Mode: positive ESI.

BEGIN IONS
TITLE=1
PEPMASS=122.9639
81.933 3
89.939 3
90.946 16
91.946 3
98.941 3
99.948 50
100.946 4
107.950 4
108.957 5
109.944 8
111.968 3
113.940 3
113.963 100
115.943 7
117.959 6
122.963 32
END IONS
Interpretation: Likely inorganic or metal-containing ion. (p = 0.80). RT 434 s.

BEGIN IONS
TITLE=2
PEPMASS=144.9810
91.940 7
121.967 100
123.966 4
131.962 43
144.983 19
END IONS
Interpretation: Likely inorganic or metal-containing ion. (p = 0.80). RT 437 s.

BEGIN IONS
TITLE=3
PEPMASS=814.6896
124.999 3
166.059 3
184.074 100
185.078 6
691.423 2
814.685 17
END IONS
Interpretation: Likely the lipid SM 42:2;O2 (C47H93N2O6P, [M+H]+). The selected precursor is its M+1 isotope peak. (p = 0.82). RT 437 s.

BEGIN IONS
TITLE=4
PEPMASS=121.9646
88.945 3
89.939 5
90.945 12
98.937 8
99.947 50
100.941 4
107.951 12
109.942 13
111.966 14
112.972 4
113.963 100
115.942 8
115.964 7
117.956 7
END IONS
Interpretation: Likely inorganic or metal-containing ion. (p = 0.80). RT 438 s.

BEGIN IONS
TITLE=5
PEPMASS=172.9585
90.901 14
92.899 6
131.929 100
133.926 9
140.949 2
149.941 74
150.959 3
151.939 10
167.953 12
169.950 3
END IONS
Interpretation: Likely inorganic or metal-containing ion. (p = 0.80). RT 442 s.

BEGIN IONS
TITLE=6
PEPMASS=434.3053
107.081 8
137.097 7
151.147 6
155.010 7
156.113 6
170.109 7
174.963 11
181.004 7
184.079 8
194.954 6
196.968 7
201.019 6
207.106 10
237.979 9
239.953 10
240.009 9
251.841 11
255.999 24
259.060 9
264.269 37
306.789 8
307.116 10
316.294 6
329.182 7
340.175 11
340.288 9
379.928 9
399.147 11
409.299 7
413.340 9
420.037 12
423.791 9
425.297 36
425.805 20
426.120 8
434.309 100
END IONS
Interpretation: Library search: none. No confident formula. RT 442 s.

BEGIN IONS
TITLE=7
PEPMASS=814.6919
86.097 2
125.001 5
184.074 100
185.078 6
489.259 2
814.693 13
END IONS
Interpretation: Best ion formula, uncertain: C47H94N2O6P+. The selected precursor is its M+1 isotope peak. RT 442 s.

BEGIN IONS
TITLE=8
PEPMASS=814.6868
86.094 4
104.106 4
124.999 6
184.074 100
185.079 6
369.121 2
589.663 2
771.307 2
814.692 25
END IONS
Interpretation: The ion is C47H94N2O6P+. The selected precursor is its M+1 isotope peak. RT 444 s.

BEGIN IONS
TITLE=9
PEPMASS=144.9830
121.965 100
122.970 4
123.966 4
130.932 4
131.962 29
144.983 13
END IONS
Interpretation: Likely inorganic or metal-containing ion. (p = 0.80). RT 449 s.

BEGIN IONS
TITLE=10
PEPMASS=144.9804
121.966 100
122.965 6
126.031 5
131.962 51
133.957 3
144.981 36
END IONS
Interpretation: Likely inorganic or metal-containing ion. (p = 0.80). RT 451 s.

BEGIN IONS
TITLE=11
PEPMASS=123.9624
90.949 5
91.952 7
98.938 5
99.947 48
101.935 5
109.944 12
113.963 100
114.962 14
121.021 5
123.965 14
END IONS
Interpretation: Likely inorganic or metal-containing ion. (p = 0.80). RT 454 s.

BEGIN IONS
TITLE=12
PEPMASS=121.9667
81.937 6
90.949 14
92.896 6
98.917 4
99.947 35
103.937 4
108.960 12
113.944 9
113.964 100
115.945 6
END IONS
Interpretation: Likely inorganic or metal-containing ion. (p = 0.80). RT 456 s.

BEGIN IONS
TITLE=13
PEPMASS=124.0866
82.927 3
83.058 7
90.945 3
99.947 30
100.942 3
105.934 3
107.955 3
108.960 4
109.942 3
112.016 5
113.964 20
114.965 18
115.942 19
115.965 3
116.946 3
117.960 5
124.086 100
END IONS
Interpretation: Likely inorganic or metal-containing ion. (p = 0.80). RT 459 s.

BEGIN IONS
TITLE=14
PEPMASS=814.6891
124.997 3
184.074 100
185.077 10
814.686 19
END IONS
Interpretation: The ion is C47H94N2O6P+. The selected precursor is its M+1 isotope peak. RT 459 s.

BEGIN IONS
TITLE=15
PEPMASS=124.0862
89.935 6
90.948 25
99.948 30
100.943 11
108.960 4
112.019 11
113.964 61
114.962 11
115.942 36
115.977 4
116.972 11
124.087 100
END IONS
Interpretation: Best ion formula, uncertain: C6H10N3+. This scan alone may not settle the call. Some main peaks are unassigned, so the spectrum may be mixed. RT 460 s.

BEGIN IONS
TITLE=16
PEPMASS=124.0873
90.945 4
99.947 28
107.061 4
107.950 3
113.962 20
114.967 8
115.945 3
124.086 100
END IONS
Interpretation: Likely inorganic or metal-containing ion. (p = 0.80). RT 462 s.

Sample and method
Run details: blank injection
